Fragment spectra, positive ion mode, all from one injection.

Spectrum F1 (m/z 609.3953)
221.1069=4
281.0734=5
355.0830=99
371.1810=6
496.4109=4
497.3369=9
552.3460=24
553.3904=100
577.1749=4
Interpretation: Tentative composition C38H56O4P+. What was isolated is the M+2 isotope of that ion. Retention time: 58.9 min.

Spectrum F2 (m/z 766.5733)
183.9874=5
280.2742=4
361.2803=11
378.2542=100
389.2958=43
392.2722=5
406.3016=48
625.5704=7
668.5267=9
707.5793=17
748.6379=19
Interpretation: Tentative composition C44H81NO7P+. Class: Glycerophospholipids. Confidence 0.74. Retention time: 59.0 min.

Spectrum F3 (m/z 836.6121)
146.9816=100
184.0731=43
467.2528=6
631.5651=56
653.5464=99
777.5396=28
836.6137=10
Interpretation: C46H88NNaO8P+; most likely C46H88NO8P as [M+Na]+. No structure assigned. Class: Glycerophospholipids. A better scan would help confirm this. Confidence 0.75. Retention time: 59.1 min.
Peaks:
  m/z 836.6137 precursor
  m/z 777.5396 C43H79NaO8P+
  m/z 467.2528 C23H41NaO6P+
  m/z 146.9816 C2H5NaO4P+

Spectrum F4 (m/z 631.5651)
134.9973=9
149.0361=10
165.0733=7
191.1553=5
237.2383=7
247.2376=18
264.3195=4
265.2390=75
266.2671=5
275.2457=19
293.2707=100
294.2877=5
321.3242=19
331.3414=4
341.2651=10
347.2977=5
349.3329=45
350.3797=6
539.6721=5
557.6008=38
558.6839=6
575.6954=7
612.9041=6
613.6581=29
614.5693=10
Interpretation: Tentative composition C41H75O4+. A better scan would help confirm this. Some main peaks are unassigned, so the spectrum may be mixed. Retention time: 59.2 min.

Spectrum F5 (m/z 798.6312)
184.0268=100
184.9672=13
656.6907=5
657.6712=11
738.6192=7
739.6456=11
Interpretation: Tentative composition C46H89NO7P+. A better scan would help confirm this. Retention time: 59.3 min.

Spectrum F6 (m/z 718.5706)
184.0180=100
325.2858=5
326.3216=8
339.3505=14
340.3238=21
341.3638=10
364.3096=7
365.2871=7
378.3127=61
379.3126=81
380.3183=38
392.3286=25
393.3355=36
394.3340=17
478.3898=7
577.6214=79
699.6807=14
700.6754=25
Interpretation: Tentative composition C40H81NO7P+. A better scan would help confirm this. Confidence 0.61. Retention time: 59.4 min.
Peaks:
  m/z 393.3355 C25H45O3+
  m/z 392.3286 C21H47NO3P+
  m/z 378.3127 C20H45NO3P+

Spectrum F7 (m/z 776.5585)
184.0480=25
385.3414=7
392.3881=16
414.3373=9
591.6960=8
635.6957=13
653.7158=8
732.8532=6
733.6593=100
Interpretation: Tentative composition C45H79NO7P+. A better scan would help confirm this. Some main peaks are unassigned, so the spectrum may be mixed. Retention time: 59.4 min.

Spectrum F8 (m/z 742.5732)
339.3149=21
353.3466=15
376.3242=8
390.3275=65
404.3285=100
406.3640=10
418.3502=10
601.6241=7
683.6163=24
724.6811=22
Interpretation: Tentative composition C42H81NO7P+. A better scan would help confirm this. Confidence 0.75. Retention time: 59.4 min.
Peaks:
  m/z 404.3285 C22H47NO3P+

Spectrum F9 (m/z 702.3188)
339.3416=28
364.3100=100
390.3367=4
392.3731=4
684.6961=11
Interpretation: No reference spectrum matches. No formula scored well. Retention time: 59.6 min.

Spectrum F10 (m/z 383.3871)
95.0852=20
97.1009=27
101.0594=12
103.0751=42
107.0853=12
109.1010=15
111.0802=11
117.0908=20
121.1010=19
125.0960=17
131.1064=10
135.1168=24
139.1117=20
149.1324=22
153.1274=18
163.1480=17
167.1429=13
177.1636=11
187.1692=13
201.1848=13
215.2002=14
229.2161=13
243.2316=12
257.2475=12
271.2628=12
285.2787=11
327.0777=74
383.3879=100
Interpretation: C25H51O2+; most likely C25H50O2 as [M+H]+. No structure assigned. Class: Fatty Acyls. Confidence 0.87. Retention time: 59.6 min.
Possible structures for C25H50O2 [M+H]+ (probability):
  Methyl tetracosanoate, CCCCCCCCCCCCCCCCCCCCCCCC(=O)OC, p=0.38
  not listed, p=0.62
Peaks:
  m/z 383.3879 precursor
  m/z 285.2787 C18H37O2+
  m/z 271.2628 C17H35O2+
  m/z 257.2475 C16H33O2+
  m/z 243.2316 C15H31O2+
  m/z 229.2161 C14H29O2+
  m/z 215.2002 C13H27O2+
  m/z 201.1848 C12H25O2+
  m/z 187.1692 C11H23O2+
  m/z 177.1636 C13H21+
  m/z 167.1429 C11H19O+
  m/z 163.1480 C12H19+
  m/z 153.1274 C10H17O+
  m/z 149.1324 C11H17+
  m/z 139.1117 C9H15O+
  m/z 135.1168 C10H15+
  m/z 131.1064 C7H15O2+
  m/z 125.0960 C8H13O+
  m/z 121.1010 C9H13+
  m/z 117.0908 C6H13O2+
  m/z 111.0802 C7H11O+
  m/z 109.1010 C8H13+
  m/z 107.0853 C8H11+
  m/z 103.0751 C5H11O2+
  m/z 101.0594 C5H9O2+
  m/z 97.1009 C7H13+
  m/z 95.0852 C7H11+

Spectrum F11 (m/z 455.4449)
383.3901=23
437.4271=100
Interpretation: Tentative composition C29H59O3+. A better scan would help confirm this. Some main peaks are unassigned, so the spectrum may be mixed. Retention time: 59.7 min.

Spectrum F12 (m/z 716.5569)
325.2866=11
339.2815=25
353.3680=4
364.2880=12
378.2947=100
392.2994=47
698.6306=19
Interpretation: The ion is C40H79NO7P+. A better scan would help confirm this. Retention time: 59.7 min.

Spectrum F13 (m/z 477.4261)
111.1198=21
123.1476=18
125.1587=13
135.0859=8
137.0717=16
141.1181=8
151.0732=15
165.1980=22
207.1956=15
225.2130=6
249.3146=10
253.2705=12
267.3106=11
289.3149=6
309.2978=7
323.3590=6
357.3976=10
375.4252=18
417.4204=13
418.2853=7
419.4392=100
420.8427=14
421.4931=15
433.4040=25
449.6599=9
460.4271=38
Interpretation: Tentative composition C29H58NaO3+. This ion alone may not settle the call. Retention time: 59.7 min.

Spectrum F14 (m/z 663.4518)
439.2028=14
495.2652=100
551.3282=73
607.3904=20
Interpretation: [M+H]+ of C42H63O4P; probably Tris(2,4-di-tert-butylphenyl)phosphate, CC(C)(C)c1ccc(OP(=O)(Oc2ccc(C(C)(C)C)cc2C(C)(C)C)Oc2ccc(C(C)(C)C)cc2C(C)(C)C)c(C(C)(C)C)c1 or a near isomer. Class: Organic phosphoric acids and derivatives. Confidence 0.75. Retention time: 59.7 min.
Possible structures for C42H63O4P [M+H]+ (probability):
  Tris(2,4-di-tert-butylphenyl)phosphate, CC(C)(C)c1ccc(OP(=O)(Oc2ccc(C(C)(C)C)cc2C(C)(C)C)Oc2ccc(C(C)(C)C)cc2C(C)(C)C)c(C(C)(C)C)c1, p=0.40
  tris(3,5-ditert-butylphenyl) phosphate, CC(C)(C)c1cc(OP(=O)(Oc2cc(C(C)(C)C)cc(C(C)(C)C)c2)Oc2cc(C(C)(C)C)cc(C(C)(C)C)c2)cc(C(C)(C)C)c1, p=0.04
  not listed, p=0.56
Peaks:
  m/z 607.3904 C38H56O4P+
  m/z 551.3282 C34H48O4P+
  m/z 495.2652 C30H40O4P+
  m/z 439.2028 C26H32O4P+

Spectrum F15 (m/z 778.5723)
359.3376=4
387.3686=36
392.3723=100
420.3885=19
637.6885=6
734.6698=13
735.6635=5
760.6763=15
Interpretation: The ion is C45H81NO7P+. A better scan would help confirm this. Some main peaks are unassigned, so the spectrum may be mixed. Retention time: 59.8 min.

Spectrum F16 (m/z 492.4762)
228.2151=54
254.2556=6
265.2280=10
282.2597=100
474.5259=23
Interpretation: The ion is C32H62NO2+. A better scan would help confirm this. Some main peaks are unassigned, so the spectrum may be mixed. Retention time: 59.8 min.

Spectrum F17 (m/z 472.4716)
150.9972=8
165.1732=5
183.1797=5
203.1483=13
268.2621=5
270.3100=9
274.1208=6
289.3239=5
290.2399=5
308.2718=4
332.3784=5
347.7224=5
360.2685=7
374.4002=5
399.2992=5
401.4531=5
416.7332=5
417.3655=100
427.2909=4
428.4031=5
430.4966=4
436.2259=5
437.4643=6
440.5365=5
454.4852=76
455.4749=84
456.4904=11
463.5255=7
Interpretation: Tentative composition C29H62NO3+. A better scan would help confirm this. Some main peaks are unassigned, so the spectrum may be mixed. Retention time: 59.8 min.

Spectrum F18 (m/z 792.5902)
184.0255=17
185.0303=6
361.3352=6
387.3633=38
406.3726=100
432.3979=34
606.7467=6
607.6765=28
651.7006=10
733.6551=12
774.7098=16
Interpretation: Tentative composition C46H83NO7P+. Class: Glycerophospholipids. A better scan would help confirm this. Confidence 0.78. Retention time: 60.0 min.
Peaks:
  m/z 387.3633 C27H47O+

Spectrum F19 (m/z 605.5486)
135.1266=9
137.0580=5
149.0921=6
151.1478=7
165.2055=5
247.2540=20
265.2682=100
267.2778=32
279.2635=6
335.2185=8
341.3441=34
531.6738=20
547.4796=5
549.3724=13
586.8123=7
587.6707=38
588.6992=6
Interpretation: The ion is C39H73O4+. A better scan would help confirm this. Retention time: 60.0 min.

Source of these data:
Source: Homo sapiens
Mass spectrometer: LTQ Orbitrap Velos
This injection: time: 12 hours; treatment: MERS-CoV delta4b mutant infection; method: lipidomics, positive mode; material: Calu-3 2B4 cells
Study: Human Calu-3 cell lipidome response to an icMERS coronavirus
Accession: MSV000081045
